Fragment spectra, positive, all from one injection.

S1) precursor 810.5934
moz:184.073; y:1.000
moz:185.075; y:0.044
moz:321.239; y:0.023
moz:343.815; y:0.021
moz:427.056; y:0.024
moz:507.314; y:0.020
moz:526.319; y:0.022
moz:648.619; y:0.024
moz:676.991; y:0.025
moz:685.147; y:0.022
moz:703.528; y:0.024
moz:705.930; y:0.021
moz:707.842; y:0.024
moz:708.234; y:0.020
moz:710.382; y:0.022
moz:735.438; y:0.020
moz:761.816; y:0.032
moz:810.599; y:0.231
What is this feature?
Likely the lipid PC 38:4 (C46H84NO8P, [M+H]+). RT 4.9 min.

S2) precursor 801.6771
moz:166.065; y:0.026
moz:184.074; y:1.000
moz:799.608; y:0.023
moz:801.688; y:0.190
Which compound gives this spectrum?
C46H94N2O6P+; most likely C46H93N2O6P as [M+H]+. No structure assigned. RT 5.3 min.

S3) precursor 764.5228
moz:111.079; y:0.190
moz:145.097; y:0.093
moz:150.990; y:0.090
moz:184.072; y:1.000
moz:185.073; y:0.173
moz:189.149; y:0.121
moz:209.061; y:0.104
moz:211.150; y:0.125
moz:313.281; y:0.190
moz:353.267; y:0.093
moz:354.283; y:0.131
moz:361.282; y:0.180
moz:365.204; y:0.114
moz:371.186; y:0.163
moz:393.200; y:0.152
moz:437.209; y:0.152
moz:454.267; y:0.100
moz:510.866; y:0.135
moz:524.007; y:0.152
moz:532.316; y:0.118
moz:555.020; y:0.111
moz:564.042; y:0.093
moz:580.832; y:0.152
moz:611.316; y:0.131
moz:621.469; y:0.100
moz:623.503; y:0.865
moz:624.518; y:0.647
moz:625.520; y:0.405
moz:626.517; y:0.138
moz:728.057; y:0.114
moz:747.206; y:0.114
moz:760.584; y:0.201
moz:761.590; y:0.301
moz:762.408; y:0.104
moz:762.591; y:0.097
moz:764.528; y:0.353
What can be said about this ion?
Mass differences fit C2H8NO4P to 623.503. Tentative composition C43H75NO8P+. RT 5.2 min.

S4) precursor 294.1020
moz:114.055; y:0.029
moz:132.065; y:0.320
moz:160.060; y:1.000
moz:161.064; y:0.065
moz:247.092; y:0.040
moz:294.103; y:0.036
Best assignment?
Likely EDTA, O=C(O)CN(CCN(CC(=O)O)CC(=O)O)CC(=O)O (C10H16N2O8, [M+H]+). The selected precursor is its M+1 isotope peak. RT 0.4 min.

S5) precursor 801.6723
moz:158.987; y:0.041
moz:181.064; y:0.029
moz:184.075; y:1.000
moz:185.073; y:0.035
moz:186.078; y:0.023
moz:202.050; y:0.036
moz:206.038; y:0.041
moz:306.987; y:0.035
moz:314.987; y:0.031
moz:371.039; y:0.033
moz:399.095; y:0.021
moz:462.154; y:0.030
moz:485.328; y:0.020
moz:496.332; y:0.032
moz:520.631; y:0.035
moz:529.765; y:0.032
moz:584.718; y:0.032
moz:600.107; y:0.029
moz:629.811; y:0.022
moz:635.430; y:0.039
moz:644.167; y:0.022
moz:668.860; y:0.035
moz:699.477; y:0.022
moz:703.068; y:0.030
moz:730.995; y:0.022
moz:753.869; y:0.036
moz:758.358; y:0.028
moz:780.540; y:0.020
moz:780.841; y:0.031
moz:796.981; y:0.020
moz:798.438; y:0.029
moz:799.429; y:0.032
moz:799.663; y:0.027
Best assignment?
Likely the lipid SM 41:2;O2 (C46H91N2O6P, [M+H]+). The selected precursor is its M+2 isotope peak. RT 5.0 min.

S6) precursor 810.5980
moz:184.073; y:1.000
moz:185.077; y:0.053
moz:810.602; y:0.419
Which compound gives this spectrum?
C46H85NO8P+; most likely C46H84NO8P as [M+H]+. No structure assigned. RT 5.3 min.

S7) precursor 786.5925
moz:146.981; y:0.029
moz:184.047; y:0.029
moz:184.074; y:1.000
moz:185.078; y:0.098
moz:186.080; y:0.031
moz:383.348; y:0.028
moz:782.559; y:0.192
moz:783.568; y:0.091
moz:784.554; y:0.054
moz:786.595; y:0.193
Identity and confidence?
Tentative composition C44H85NO8P+. Likely class: Glycerophospholipids. RT 6.0 min.

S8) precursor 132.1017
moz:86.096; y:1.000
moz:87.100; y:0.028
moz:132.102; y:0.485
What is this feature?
Mass differences fit CH2O2 to 86.096. C6H14NO2+; most likely C6H13NO2 as [M+H]+. No structure assigned. RT 0.4 min.
Candidates for C6H13NO2 [M+H]+, with the chance of each: Leucine, CC(C)CC(N)C(=O)O: 15%; something else: 85%

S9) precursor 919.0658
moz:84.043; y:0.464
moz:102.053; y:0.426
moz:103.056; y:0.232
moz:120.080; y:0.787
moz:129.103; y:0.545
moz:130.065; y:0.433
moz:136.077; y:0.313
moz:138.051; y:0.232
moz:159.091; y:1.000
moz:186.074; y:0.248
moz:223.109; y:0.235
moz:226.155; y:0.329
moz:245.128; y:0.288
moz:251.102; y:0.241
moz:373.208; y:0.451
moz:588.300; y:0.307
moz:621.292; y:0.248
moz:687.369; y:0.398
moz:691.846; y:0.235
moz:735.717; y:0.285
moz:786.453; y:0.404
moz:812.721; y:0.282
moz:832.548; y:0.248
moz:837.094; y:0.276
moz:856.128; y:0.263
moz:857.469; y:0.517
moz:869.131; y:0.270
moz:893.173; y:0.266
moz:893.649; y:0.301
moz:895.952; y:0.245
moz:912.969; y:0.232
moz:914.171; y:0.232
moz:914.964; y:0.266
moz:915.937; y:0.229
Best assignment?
Low-mass fragments fit 130.065 C9H8N+, 102.053 C4H8NO2+. No formula scored well. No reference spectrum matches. RT 3.2 min.

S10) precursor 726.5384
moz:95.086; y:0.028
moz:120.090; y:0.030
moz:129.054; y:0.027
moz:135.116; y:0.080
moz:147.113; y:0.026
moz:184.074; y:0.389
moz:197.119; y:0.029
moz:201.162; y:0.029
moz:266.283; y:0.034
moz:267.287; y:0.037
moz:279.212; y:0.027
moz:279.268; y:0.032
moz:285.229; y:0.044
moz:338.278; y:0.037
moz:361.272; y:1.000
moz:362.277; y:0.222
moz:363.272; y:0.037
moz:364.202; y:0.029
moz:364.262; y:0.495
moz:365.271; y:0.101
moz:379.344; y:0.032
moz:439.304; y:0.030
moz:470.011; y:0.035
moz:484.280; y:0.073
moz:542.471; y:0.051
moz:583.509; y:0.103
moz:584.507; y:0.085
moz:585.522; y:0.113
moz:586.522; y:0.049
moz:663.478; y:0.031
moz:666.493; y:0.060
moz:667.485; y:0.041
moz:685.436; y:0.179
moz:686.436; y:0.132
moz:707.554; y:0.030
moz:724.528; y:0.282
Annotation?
Mass differences fit C2H8NO4P to 585.522. Tentative composition C41H77NO7P+. RT 6.1 min.

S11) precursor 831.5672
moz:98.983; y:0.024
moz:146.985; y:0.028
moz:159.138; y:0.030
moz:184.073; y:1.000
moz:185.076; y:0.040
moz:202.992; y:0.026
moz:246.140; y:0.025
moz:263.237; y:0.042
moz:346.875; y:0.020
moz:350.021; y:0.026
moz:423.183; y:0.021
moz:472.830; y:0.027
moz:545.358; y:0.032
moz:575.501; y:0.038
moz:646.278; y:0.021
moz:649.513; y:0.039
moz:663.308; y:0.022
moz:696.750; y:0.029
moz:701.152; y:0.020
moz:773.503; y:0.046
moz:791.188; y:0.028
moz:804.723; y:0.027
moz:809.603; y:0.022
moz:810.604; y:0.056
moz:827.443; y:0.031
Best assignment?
Tentative composition C48H81NO8P+. The selected precursor is its M+1 isotope peak. RT 5.4 min.

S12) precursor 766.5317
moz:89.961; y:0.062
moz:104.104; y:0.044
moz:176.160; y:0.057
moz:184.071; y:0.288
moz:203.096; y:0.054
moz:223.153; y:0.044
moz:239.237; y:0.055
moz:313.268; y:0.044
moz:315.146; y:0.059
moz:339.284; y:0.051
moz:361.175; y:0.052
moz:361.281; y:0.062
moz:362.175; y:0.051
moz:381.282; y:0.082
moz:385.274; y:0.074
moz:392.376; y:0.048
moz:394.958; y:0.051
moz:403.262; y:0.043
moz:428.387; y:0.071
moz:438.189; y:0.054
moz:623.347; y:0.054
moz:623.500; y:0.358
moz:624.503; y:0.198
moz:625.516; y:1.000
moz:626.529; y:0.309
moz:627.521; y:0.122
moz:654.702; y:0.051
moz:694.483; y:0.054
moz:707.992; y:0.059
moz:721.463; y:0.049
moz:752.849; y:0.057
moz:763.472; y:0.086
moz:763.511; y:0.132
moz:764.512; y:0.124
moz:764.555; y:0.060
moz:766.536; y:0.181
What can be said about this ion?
Mass differences fit C2H8NO4P to 625.516. Tentative composition C43H77NO8P+. RT 5.4 min.

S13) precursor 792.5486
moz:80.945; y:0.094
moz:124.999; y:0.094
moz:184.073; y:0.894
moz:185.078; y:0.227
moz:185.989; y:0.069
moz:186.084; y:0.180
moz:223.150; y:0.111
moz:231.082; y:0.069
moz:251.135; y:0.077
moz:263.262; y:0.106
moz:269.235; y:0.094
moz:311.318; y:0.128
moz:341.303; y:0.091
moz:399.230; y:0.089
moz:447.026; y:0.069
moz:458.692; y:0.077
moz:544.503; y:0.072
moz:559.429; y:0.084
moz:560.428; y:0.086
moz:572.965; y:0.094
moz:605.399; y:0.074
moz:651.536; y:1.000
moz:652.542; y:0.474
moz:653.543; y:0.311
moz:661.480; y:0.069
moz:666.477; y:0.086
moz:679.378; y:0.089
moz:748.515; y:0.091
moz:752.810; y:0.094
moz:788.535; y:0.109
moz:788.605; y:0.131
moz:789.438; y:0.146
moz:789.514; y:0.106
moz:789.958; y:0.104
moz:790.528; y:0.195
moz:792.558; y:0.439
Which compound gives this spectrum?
Tentative composition C45H79NO8P+. RT 6.1 min.

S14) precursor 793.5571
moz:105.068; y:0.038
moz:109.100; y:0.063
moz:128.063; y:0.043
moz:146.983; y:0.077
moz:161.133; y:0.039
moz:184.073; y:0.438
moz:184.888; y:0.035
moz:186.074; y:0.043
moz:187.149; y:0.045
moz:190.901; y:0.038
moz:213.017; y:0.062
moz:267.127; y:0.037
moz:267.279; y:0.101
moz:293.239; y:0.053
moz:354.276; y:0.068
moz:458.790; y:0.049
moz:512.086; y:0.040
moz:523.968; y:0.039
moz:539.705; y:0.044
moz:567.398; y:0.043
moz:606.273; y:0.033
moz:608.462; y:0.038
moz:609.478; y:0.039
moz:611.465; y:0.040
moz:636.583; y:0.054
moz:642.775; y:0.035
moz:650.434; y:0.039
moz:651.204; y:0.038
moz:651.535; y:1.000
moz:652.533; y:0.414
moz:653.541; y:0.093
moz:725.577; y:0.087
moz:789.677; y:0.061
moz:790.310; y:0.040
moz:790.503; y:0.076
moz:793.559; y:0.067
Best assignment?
Mass differences fit C2H8NO4P to 652.533. Tentative composition C45H79NO8P+. The selected precursor is its M+1 isotope peak. RT 6.1 min.

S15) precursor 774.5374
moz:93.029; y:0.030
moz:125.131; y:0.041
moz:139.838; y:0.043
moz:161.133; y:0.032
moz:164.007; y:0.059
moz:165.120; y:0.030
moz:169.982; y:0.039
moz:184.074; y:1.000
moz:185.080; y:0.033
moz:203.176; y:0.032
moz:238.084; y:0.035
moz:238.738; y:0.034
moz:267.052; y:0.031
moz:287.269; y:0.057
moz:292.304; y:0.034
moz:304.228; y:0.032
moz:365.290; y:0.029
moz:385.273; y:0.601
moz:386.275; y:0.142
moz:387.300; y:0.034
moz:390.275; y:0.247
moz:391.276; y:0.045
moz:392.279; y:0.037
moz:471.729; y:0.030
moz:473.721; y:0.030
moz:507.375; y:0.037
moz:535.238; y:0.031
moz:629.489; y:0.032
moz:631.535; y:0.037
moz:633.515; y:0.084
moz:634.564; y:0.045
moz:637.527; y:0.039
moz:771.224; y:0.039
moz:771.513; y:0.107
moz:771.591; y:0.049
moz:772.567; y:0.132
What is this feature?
Tentative composition C45H77NO7P+. Likely class: Glycerophospholipids. RT 5.6 min.

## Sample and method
Source: Homo sapiens
MS platform: maXis
Dataset: DrugMetabolism
MassIVE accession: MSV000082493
